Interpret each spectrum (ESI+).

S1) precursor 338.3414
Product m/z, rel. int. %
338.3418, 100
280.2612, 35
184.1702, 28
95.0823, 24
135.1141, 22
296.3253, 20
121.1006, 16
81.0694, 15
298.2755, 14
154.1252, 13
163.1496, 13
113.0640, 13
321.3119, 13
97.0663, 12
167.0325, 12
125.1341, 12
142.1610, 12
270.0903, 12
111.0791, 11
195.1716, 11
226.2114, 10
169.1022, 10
Tentative composition C22H44NO+. Elutes at 460 s.

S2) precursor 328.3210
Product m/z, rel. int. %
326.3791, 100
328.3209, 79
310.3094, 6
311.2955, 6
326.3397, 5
Tentative composition C20H42NO2+. Elutes at 443 s.

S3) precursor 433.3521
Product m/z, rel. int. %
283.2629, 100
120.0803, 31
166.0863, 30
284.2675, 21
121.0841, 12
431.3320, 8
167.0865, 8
Small ions: 166.0863 C9H12NO2+, 120.0803 C8H10N+. Commonly read as 120.0803 (phenylalanine immonium), though other structures fit. No confident formula. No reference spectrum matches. Elutes at 455 s.

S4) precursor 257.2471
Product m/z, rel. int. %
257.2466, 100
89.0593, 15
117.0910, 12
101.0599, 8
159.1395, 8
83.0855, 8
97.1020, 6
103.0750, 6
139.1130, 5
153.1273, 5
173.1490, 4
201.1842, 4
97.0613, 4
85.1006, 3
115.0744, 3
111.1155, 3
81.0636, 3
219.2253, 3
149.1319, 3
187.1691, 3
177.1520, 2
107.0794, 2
Mass differences fit C4H8 to 201.1842. The ion is C16H33O2+. Elutes at 454 s.

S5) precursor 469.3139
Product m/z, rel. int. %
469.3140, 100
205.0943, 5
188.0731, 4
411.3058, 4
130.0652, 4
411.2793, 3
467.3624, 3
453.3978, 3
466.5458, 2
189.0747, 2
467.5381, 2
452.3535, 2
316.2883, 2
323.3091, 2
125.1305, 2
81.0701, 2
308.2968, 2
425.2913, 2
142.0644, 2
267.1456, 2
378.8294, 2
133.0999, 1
The ion is C24H46NaO7+. Another ion of the same compound would help confirm this. Elutes at 447 s.

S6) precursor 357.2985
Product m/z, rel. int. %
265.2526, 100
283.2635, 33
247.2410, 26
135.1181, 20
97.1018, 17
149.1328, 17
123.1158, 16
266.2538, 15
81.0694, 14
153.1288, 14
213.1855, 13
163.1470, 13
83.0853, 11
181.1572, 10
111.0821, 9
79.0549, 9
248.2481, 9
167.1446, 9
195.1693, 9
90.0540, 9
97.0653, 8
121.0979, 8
Tentatively the lipid MG 18:1 (C21H40O4, [M+H]+). Estimated probability 0.58. Elutes at 451 s.

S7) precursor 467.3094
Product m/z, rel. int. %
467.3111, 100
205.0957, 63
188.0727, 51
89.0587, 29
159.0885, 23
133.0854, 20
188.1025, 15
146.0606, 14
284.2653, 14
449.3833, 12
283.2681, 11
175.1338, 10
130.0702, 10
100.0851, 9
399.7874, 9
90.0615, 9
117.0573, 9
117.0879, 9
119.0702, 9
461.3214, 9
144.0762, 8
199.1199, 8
Small ions: 144.0762 C5H10N3O2+, 133.0854 C6H13O3+, 119.0702 C5H11O3+. Commonly read as 133.0854 (polyethylene glycol unit), though other structures fit. No confident formula. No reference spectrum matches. Elutes at 442 s.

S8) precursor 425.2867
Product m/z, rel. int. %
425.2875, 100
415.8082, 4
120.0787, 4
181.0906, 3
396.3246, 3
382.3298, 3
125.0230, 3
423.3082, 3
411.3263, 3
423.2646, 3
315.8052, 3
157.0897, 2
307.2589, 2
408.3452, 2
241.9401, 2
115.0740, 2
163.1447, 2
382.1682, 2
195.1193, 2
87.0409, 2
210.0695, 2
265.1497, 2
Tentative composition C22H42NaO6+. A better scan would help confirm this. Elutes at 448 s.

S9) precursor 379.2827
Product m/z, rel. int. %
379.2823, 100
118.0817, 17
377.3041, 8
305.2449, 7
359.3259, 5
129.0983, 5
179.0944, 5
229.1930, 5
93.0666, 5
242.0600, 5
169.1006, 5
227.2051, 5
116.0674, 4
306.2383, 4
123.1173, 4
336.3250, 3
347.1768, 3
The ion is C21H40NaO4+. Another ion of the same compound would help confirm this. Elutes at 451 s.

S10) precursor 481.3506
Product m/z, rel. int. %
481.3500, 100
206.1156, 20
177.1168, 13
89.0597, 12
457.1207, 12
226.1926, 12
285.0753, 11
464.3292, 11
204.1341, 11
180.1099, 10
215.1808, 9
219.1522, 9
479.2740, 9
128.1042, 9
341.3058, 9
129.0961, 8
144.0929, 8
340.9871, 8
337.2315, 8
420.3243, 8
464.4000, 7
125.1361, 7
Tentative composition C26H50NaO6+. Another ion of the same compound would help confirm this. Elutes at 460 s.

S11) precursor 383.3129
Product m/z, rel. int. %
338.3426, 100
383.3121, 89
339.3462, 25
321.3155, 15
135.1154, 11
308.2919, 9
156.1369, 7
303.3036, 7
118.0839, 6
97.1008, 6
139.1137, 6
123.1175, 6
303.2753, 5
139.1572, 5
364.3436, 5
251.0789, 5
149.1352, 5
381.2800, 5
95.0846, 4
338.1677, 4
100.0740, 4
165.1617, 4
Tentative composition C21H44NaO4+. Another ion of the same compound would help confirm this. Much of the strong signal is not assigned to this ion. Elutes at 459 s.

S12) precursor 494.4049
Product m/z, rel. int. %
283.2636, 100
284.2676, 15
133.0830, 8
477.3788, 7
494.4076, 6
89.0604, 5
The ion is C26H56NO7+. Much of the strong signal is not assigned to this ion. Elutes at 453 s.

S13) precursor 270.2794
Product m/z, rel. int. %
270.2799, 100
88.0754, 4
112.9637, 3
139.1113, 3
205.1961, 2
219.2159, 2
Ion C17H36NO+, likely [M+H]+ of C17H35NO; structure open. Elutes at 457 s.

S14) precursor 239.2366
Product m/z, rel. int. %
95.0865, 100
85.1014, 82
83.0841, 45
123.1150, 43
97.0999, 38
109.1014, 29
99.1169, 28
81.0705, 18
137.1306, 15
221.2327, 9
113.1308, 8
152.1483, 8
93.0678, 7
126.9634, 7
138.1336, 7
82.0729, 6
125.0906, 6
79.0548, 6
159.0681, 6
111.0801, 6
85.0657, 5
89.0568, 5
The ion is C16H31O+. A better scan would help confirm this. Elutes at 454 s.

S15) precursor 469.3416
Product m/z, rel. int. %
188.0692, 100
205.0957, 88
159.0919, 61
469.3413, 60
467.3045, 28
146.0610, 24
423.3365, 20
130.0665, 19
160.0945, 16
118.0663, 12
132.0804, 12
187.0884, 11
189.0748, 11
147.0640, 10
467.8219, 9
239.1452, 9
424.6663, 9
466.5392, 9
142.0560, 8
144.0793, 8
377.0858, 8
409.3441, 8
Tentatively the lipid FA 18:1 amide of tryptophan (C29H44N2O3, [M+H]+). A better scan would help confirm this. Estimated probability 0.69. Elutes at 444 s.

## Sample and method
Organism: Homo sapiens
Acquired on: maXis impact HD
Material: stool (fecal swab)
Method: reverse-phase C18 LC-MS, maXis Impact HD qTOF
Extract: 90% ethanol-water
Study: American Gut Phase 1 - Metabolomics
